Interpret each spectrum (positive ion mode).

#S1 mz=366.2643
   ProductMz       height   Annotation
     88.1129          100    C5H14N+
    149.0231           20    C8H5O3+
    205.0860           13
    263.1967            2
    279.0934            2
    313.1450           37
    317.1236            5
    321.2362            9
    351.0981           48
    351.2409            3
    366.2663           10 C21H36NO4+ precursor
Ion formula probably C21H36NO4+. tR 1.1 min.

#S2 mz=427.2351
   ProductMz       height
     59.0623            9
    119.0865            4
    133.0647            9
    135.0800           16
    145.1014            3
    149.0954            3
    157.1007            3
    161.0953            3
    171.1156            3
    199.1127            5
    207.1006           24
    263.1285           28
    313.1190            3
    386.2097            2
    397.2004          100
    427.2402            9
Formula candidates: C23H31N4O4+ (score 0.12, explains 84%). tR 1.1 min.

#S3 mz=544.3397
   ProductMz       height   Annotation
    184.0726           19 C5H15NO4P+
    354.2822            3
    385.2751          100  C25H37O3+
    431.1754            3
    489.2288            2
    508.2864            8
    526.2959           86
    544.3401           34 C28H51NO7P+ precursor
Likely the lipid LPC 20:4 (C28H50NO7P, [M+H]+). tR 1.3 min.

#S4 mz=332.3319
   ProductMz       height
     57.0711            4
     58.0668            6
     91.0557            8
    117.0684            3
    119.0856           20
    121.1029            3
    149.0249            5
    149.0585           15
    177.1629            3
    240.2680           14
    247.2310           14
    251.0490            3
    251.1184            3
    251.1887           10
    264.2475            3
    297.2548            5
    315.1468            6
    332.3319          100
Ion formula probably C23H42N+. tR 1.3 min.

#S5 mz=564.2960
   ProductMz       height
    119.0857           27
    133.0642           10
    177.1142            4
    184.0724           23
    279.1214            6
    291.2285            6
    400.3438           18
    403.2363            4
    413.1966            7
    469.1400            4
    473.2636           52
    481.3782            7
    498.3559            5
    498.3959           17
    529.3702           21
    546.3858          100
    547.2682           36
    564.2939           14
Losses from the precursor: NH3 to 547.2682. Small ions: 119.0857 C9H11+. tR 1.4 min.

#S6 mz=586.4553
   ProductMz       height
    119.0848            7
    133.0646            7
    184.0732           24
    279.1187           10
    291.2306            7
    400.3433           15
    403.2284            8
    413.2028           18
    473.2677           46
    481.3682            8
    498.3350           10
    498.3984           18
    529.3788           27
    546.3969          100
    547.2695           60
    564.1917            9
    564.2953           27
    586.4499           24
Ion formula probably C29H64NO10+. A better scan would help confirm this. Much of the strong signal is not assigned to this ion. tR 1.4 min.

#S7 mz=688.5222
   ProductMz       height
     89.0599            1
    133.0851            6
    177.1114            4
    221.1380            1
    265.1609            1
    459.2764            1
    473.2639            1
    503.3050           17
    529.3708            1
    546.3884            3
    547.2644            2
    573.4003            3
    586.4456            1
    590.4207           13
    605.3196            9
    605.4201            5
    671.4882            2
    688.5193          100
Ion formula probably C34H74NO12+. A better scan would help confirm this. tR 1.4 min.

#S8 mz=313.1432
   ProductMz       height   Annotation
     55.0597            3
     57.0756            6
     91.0551           55      C7H7+
    121.0320            7
    123.1182            2
    135.1208            3
    149.0229          100    C8H5O3+
    181.0799            3
    195.1727            3
    205.0860           21  C12H13O3+
    220.1235            6
    235.1196            8
    235.1691           26
    253.1526            3
    269.1908            5
    269.2050            5
    269.2463           21
    281.2355            2
Tentatively Benzyl butyl phthalate, CCCCOC(=O)c1ccccc1C(=O)OCc1ccccc1 or a related isomer (C19H20O4, [M+H]+). A better scan would help confirm this. tR 1.4 min.
Ranked candidates for C19H20O4 [M+H]+: Benzyl butyl phthalate, CCCCOC(=O)c1ccccc1C(=O)OCc1ccccc1, p=31% | 1-O-butyl 2-O-(3-methylphenyl) benzene-1,2-dicarboxylate, CCCCOC(=O)c1ccccc1C(=O)Oc1cccc(C)c1, p=5% | 1-O-butyl 2-O-(2-methylphenyl) benzene-1,2-dicarboxylate, CCCCOC(=O)c1ccccc1C(=O)Oc1ccccc1C, p=3% | none of these, p=61%

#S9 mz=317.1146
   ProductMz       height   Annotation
    149.0233           99    C8H5O3+
    157.1043            6
    205.0863           19  C12H13O3+
    211.0054            3
    220.1215           10
    235.1683           20
    235.1948            3
    251.1993            6
    269.1873            9
    269.2197           10
    269.2543            5
    274.9781            4
    292.9817            4
    299.2373            3
    313.1451           14
    313.1630            5
    313.2776            8
    317.1143          100 C16H22KO4+ precursor
Tentatively Dibutyl phthalate, CCCCOC(=O)c1ccccc1C(=O)OCCCC or a related isomer (C16H22O4, [M+K]+). tR 1.4 min.
Ranked candidates for C16H22O4 [M+K]+: Dibutyl phthalate, CCCCOC(=O)c1ccccc1C(=O)OCCCC, p=58% | none of these, p=42%

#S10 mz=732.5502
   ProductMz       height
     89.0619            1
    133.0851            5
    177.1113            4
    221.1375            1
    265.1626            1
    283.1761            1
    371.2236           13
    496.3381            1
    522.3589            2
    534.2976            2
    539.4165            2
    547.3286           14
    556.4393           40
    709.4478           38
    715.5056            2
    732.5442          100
Ion formula probably C36H78NO13+. A better scan would help confirm this. tR 1.5 min.

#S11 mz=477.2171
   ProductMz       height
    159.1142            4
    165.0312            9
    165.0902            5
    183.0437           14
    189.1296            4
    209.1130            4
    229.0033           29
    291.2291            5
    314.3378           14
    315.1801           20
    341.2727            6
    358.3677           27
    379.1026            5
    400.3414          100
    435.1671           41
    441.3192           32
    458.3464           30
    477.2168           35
Ion formula probably C22H39O7P2+. A better scan would help confirm this. Much of the strong signal is not assigned to this ion. tR 1.6 min.

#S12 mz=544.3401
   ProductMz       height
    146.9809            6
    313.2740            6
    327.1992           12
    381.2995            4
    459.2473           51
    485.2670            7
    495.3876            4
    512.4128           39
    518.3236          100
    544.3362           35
Ion formula probably C26H52NNaO7P+. Another ion of the same compound would help confirm this. tR 1.6 min.

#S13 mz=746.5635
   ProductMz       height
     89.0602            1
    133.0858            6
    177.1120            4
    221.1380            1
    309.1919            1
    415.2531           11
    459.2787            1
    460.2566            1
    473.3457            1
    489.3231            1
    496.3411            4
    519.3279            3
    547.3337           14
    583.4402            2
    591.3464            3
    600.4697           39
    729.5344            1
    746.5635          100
C37H80NO13+; most likely C37H76O13 as [M+NH4]+. No structure assigned. tR 1.7 min.

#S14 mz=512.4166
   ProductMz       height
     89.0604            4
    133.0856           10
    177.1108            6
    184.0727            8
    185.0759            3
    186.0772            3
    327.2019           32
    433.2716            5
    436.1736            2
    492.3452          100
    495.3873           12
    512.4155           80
C26H58NO8+; most likely C26H54O8 as [M+NH4]+. No structure assigned. tR 1.7 min.

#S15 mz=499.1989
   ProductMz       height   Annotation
    165.0301           10
    183.0414           18
    229.0025           42
    283.1762            4
    379.1052           11
    417.1665            4
    429.3204           11
    435.1691          100
    451.3616            4
    457.1522           17 C19H32NaO7P2+ (loss of C3H6)
    468.3894           16
    477.2169           16
    491.2284           16
    499.1988           66 C22H38NaO7P2+ precursor
Ion formula probably C22H38NaO7P2+. Another ion of the same compound would help confirm this. tR 1.8 min.

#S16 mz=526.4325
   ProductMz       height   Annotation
     89.0603            5
    133.0855           13
    177.1117            7
    221.1372            2
    239.1476            1
    283.1729            2
    327.2020           50  C14H31O8+
    433.2709            1
    457.2884            3
    492.3467           24
    509.1870            1
    509.4042           10 C27H57O8+ (loss of NH3)
    516.3647            7
    526.4311          100 C27H60NO8+ precursor
C27H60NO8+; most likely C27H56O8 as [M+NH4]+. No structure assigned. Likely class: Organooxygen compounds. tR 1.9 min.

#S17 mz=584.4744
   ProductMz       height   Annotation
    203.1426            2
    219.1742          100   C15H23O+
    220.1768           33
    567.4487            3
    584.4717           13 C30H66NO9+ precursor
C30H66NO9+; most likely C30H62O9 as [M+NH4]+. No structure assigned. A better scan would help confirm this. tR 2.5 min.
Ranked candidates for C30H62O9 [M+NH4]+: CCCCCCCCCCCCCCOCCOCCOCCOCCOCCOCCOCCOCCO, p=31% | CCCCCCCCCCCCC(C)OCCOCCOCCOCCOCCOCCOCCOCCO (in silico), p=3% | none of these, p=66%

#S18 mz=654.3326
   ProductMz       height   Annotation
    337.0244            7
    393.0872            9 C15H23O8P2+
    469.1191            6 C21H27O8P2+
    525.1809           26 C25H35O8P2+
    581.2438           80 C29H43O8P2+ (loss of C4H11N)
    635.2805            4
    637.3063          100 C33H51O8P2+ (loss of NH3)
    638.3652            5
    638.7645            7
    638.9615            7
    639.1531            5
    639.3417            4
    639.5572            2
    654.3334           23 C33H54NO8P2+ precursor
Tentatively CC(C)(C)c1ccc(OP2(=O)OCC3(CO2)COP(=O)(Oc2ccc(C(C)(C)C)cc2C(C)(C)C)OC3)c(C(C)(C)C)c1 (C33H50O8P2, [M+NH4]+). tR 2.5 min.
Ranked candidates for C33H50O8P2 [M+NH4]+: CC(C)(C)c1ccc(OP2(=O)OCC3(CO2)COP(=O)(Oc2ccc(C(C)(C)C)cc2C(C)(C)C)OC3)c(C(C)(C)C)c1, p=63% | none of these, p=37%

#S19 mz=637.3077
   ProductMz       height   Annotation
    337.0251           11
    393.0880           13 C15H23O8P2+
    469.1192            8 C21H27O8P2+
    525.1819           36 C25H35O8P2+
    581.2444           96 C29H43O8P2+ (loss of C4H8)
    635.2809            2
    637.3072          100 C33H51O8P2+ precursor
Ion formula probably C33H51O8P2+. Another ion of the same compound would help confirm this. tR 2.7 min.

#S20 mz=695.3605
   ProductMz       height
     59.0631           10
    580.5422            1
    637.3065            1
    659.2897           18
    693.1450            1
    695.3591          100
Ion formula probably C35H57N2O8P2+. Another ion of the same compound would help confirm this. tR 2.7 min.

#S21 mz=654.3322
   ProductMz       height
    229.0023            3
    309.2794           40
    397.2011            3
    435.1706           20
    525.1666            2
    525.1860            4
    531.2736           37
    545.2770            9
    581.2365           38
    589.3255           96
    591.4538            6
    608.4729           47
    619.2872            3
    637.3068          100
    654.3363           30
Ion formula probably C33H54NO8P2+. A better scan would help confirm this. tR 3.0 min.

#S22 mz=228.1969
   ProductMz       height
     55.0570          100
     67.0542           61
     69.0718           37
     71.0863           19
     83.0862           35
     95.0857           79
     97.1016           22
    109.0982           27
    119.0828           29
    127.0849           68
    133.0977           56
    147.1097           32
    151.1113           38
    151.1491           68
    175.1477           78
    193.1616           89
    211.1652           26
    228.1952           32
Ion formula probably C13H26NO2+. tR 3.3 min.

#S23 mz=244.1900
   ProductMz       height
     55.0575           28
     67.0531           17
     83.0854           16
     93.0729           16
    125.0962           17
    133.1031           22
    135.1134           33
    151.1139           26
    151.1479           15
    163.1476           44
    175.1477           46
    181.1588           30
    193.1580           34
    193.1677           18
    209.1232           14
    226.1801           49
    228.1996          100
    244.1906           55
Ion formula C13H26NO3+; adduct and structure open. A better scan would help confirm this. tR 3.3 min.

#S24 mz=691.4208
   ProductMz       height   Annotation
    301.1396           42 C16H22NaO4+
    363.1712            5
    381.2981           10
    383.3415            9
    413.2641          100 C24H38NaO4+
    419.2408            6
    423.3441           32 C24H48NaO4+
    436.3398            5
    475.3062            7  C28H43O6+
    478.3241            3
    478.3885           37
    492.3469            5
    492.4068            9
    492.4332            2
    691.4143           21 C40H60NaO8+ precursor
C40H60NaO8+; most likely C40H60O8 as [M+Na]+. No structure assigned. A better scan would help confirm this. tR 3.6 min.
Ranked candidates for C40H60O8 [M+Na]+: CCC(C)C(=O)c1c(O)c(CC=C(C)C)c(O)c(C(CCCCC(C)C)c2c(O)c(CC=C(C)C)c(O)c(C(O)C(C)CC)c2O)c1O (in silico), p=10% | none of these, p=90%

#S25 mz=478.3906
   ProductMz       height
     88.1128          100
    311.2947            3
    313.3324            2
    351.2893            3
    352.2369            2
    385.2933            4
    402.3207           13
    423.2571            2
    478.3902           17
Small ions: 88.1128 C5H14N+. Formula candidates: C29H52NO4+ (score 0.50, explains 57%). If right, neutral C29H51NO4, [M+H]+. tR 3.9 min.

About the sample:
Organism: Mus musculus
Time: 1 year old
Genotype: Abca1/Abcg1 double knockout, cone specific
Material: retinal tissue
Title: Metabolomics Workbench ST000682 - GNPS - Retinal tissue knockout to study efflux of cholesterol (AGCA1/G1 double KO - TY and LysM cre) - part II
Tags: Metabolomics Workbench, ST000682, MS analysis
